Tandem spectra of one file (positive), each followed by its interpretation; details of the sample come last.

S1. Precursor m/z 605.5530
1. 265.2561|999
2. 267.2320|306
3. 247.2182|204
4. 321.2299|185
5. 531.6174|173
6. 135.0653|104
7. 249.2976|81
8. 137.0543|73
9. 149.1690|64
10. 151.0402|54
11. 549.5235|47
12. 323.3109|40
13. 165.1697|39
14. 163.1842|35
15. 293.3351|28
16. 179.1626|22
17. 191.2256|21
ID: Ion formula probably C39H73O4+. Some main peaks are unassigned, so the spectrum may be mixed. Observed at 18.9 min.

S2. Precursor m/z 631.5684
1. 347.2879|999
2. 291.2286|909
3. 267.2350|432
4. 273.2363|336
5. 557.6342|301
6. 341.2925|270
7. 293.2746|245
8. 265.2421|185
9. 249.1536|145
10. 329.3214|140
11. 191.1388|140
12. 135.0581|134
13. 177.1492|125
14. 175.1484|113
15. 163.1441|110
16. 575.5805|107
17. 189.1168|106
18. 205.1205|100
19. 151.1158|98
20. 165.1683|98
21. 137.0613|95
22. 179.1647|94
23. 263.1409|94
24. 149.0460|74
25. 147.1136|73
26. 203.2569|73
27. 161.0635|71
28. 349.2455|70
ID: Ion formula probably C41H75O4+. Some main peaks are unassigned, so the spectrum may be mixed. Observed at 19.2 min.

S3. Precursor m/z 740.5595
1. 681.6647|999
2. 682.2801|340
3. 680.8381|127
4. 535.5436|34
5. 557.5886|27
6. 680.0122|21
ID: Ion formula probably C40H80NNaO7P+. This scan alone may not settle the call. Some main peaks are unassigned, so the spectrum may be mixed. Observed at 20.0 min.

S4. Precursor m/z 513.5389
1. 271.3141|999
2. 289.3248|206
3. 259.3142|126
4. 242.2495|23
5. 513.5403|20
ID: Reads as inorganic or metal-containing ion. This scan alone may not settle the call. (p = 0.78). Observed at 19.8 min.

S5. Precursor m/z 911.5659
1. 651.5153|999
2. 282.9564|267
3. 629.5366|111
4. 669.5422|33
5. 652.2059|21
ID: Likely the lipid PI 38:3 (C47H85O13P, [M+Na]+). This scan alone may not settle the call. (p = 0.90). Observed at 18.7 min.

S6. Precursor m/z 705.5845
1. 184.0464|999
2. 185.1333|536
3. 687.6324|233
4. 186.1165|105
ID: Ion formula probably C47H77O4+. Some main peaks are unassigned, so the spectrum may be mixed. Observed at 18.4 min.

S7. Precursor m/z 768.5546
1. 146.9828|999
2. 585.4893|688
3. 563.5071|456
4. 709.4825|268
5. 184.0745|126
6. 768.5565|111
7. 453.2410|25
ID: Precursor loses C3H9N to 709.4825. Fragments: 709.4825 C38H71NaO8P+, 563.5071 C36H67O4+, 146.9828 C2H5NaO4P+. C41H80NNaO8P+; most likely C41H80NO8P as [M+Na]+. No structure assigned. Likely class: Glycerophospholipids. (p = 0.74). Observed at 19.7 min.

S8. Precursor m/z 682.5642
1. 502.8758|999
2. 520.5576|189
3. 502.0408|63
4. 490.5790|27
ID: Composition C40H76NO7+; not identified further. This scan alone may not settle the call. Some main peaks are unassigned, so the spectrum may be mixed. Observed at 19.2 min.

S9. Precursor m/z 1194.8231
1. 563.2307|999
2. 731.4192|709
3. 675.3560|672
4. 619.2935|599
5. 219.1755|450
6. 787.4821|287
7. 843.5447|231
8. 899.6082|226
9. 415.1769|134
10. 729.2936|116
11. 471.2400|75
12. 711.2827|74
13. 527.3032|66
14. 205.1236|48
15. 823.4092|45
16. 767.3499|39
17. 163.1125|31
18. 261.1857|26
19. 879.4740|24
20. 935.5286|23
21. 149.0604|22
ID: Ion formula probably C73H112NO12+. (p = 0.35). Observed at 19.1 min.

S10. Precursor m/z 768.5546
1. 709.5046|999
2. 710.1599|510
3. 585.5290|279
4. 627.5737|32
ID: Ion formula probably C41H80NNaO8P+. This scan alone may not settle the call. (p = 0.73). Observed at 19.7 min.

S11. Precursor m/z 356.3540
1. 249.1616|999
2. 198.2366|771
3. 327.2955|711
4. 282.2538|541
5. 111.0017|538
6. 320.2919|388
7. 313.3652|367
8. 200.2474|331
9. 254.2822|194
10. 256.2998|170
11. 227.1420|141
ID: Composition C22H46NO2+; not identified further. Observed at 19.4 min.

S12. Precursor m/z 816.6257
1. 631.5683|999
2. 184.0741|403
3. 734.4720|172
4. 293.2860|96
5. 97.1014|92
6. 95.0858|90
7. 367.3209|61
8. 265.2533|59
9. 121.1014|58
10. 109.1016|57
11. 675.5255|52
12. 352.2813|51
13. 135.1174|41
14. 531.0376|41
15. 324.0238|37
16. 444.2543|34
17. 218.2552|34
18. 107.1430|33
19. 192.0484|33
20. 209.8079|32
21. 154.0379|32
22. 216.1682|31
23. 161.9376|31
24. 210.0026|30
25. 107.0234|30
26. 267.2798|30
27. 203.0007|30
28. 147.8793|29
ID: Small ions: 121.1014 C9H13+, 109.1016 C8H13+, 97.1014 C7H13+, 95.0858 C7H11+. No formula scored well. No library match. Observed at 19.1 min.

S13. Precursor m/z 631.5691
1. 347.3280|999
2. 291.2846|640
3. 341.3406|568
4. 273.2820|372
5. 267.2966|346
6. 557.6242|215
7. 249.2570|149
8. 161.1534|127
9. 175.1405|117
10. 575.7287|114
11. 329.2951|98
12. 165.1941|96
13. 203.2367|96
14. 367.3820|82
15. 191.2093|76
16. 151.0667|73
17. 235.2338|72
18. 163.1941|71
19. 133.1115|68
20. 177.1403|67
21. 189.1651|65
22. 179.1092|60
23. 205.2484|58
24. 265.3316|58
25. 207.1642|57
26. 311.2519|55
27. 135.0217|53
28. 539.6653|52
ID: Ion formula probably C41H75O4+. This scan alone may not settle the call. Observed at 19.4 min.

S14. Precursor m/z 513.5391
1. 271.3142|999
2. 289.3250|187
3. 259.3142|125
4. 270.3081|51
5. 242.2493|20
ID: Reads as inorganic or metal-containing ion. This scan alone may not settle the call. (p = 0.78). Observed at 20.0 min.

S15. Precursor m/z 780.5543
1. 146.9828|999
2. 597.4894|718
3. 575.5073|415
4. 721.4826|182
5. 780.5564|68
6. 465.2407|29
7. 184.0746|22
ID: Precursor loses C3H9N to 721.4826. Fragments: 575.5073 C37H67O4+, 146.9828 C2H5NaO4P+. C42H80NNaO8P+; most likely C42H80NO8P as [M+Na]+. No structure assigned. Likely class: Glycerophospholipids. (p = 0.83). Observed at 19.2 min.

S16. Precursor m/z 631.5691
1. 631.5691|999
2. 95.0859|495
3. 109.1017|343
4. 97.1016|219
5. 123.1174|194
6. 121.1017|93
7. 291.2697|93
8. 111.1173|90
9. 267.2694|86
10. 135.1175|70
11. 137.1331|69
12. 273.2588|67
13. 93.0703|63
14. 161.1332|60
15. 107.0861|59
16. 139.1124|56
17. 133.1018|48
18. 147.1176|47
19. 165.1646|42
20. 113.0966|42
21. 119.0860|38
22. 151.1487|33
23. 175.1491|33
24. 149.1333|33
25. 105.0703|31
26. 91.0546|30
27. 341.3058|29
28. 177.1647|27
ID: Assigned ions: 291.2697 C20H35O+, 123.1174 C9H15+, 121.1017 C9H13+, 109.1017 C8H13+, 97.1016 C7H13+, 95.0859 C7H11+. C41H75O4+; most likely C41H76O5 as [M+H-H2O]+. No structure assigned. Likely class: Glycerolipids. (p = 0.89). Observed at 19.4 min.

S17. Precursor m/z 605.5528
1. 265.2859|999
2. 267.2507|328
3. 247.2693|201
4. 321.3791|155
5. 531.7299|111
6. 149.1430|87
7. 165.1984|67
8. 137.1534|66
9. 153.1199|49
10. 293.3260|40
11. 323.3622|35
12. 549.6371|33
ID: Ion formula probably C39H73O4+. This scan alone may not settle the call. Some main peaks are unassigned, so the spectrum may be mixed. Observed at 19.0 min.

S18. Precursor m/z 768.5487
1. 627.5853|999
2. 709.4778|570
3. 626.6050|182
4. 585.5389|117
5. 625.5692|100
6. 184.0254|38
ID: Ion formula probably C43H77NO8P+. What was isolated is the M+2 isotope of that ion. Observed at 19.5 min.

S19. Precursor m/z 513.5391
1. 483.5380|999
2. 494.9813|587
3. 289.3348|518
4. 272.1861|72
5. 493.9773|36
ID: Reads as inorganic or metal-containing ion. This scan alone may not settle the call. (p = 0.78). Observed at 20.0 min.

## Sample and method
Organism: Homo sapiens
Mass spectrometer: LTQ Orbitrap Velos
This injection: treatment: viral protein orf7b plasmid; material: cells; strain: HEK293T; time: 48 h
Project: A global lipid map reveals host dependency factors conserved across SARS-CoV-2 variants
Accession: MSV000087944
